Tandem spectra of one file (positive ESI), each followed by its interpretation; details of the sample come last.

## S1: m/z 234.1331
1) 81.0335 [348] C5H5O+
2) 113.0594 [299] C6H9O2+
3) 166.2108 [179]
4) 173.1868 [82]
5) 199.0965 [353] C10H15O4+
6) 200.1075 [326]
7) 214.9652 [217]
8) 216.0187 [299]
9) 217.1068 [1000] C10H17O5+
10) 219.1238 [217]
Interpretation: Likely Lactone G (AA-DEG), O=C1CCCCC(=O)OCCOCCO1 (C10H16O5, [M+NH4]+). A better scan would help confirm this. Confidence 0.85. Eluted at 3.7 min.
Structure candidates for C10H16O5 [M+NH4]+, most likely first: Lactone G (AA-DEG), O=C1CCCCC(=O)OCCOCCO1: 85%; other: 15%

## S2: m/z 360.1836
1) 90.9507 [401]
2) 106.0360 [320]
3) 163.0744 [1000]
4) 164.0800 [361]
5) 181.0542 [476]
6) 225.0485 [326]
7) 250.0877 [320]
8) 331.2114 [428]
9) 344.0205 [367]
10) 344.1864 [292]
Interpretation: Best ion formula, uncertain: C20H26NO5+. A better scan would help confirm this. Much of the strong signal is not assigned to this ion. Eluted at 1.0 min.

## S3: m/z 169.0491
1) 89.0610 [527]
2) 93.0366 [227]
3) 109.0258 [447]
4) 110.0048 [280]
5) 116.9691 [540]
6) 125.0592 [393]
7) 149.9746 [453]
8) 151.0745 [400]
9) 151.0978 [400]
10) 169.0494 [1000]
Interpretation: Best ion formula, uncertain: C8H9O4+. Much of the strong signal is not assigned to this ion. Eluted at 2.2 min.

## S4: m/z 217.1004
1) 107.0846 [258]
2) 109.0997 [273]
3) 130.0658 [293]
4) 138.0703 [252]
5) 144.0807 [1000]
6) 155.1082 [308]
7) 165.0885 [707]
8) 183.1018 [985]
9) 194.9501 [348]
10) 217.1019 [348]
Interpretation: Formula: undetermined. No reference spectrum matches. Eluted at 2.1 min.

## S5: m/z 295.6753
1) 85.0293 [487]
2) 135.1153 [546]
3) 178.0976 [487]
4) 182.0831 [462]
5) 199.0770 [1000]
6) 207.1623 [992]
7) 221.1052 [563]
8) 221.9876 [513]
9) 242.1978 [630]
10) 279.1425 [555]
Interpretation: Fragments with one fitting formula: 85.0293 C4H5O2+. Formula: undetermined. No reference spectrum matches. Eluted at 3.5 min.

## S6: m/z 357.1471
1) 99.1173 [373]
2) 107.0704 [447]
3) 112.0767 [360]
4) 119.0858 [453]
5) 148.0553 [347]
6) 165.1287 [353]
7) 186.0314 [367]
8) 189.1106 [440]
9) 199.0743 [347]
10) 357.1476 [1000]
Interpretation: Fragments with one fitting formula: 165.1287 C11H17O+, 119.0858 C9H11+, 112.0767 C6H10NO+, 107.0704 C4H11O3+, 99.1173 C7H15+. Formula: undetermined. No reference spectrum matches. Eluted at 6.1 min.

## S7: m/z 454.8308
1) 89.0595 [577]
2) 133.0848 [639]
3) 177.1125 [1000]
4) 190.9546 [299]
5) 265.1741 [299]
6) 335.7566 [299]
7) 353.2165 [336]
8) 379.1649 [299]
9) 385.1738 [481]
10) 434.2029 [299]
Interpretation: Fragments with one fitting formula: 89.0595 C4H9O2+. Formula: undetermined. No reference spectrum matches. Eluted at 6.7 min.

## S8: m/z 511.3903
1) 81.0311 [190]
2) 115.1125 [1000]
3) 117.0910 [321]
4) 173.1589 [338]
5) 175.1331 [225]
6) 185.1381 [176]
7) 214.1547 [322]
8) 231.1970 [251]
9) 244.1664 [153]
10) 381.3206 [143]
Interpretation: Formula: undetermined. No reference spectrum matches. Eluted at 8.5 min.

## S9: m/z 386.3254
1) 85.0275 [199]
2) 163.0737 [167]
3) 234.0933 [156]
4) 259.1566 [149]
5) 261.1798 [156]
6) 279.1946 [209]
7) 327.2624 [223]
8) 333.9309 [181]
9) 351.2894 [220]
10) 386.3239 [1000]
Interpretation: Best ion formula, uncertain: C22H44NO4+. A better scan would help confirm this. Eluted at 6.0 min.

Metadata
Organism or sample type: Homo sapiens
MS platform: maXis
Study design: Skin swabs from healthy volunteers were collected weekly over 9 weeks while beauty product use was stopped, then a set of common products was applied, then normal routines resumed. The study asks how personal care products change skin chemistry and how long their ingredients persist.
Clinical group: healthy
Method: C18 positive ESI, maXis Q-TOF
Time: week 8
Material: skin swab, Armpit
Treatment: personal products resumed
Title: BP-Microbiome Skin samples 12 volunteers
